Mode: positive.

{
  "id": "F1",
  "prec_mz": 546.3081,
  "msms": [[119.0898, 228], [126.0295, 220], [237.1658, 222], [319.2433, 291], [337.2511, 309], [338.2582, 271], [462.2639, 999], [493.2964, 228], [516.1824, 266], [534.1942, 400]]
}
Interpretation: Ion C27H48NO8S+, likely [M+H]+ of C27H47NO8S; structure open. Eluted at 279 s.

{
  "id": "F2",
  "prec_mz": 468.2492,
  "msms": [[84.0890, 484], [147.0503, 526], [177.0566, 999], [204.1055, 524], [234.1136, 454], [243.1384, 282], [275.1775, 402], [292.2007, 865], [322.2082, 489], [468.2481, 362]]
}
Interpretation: Ion C26H34N3O5+, likely [M+H]+ of C26H33N3O5; structure open. Eluted at 242 s.

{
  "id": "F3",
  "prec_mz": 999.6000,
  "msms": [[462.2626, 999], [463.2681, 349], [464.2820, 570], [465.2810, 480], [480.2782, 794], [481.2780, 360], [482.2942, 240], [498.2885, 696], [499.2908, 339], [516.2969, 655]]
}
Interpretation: Tentative composition C52H91N2O12S2+. Confidence 0.88. Eluted at 277 s.
Fragment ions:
m/z 462.2626 C29H36NO4+

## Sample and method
Organism or sample type: Mus musculus
Instrument: maXis
Genotype: germ free
Sex: female
Extract: ethanol-water (9:1)
Method: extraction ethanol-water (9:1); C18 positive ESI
Health: healthy
Data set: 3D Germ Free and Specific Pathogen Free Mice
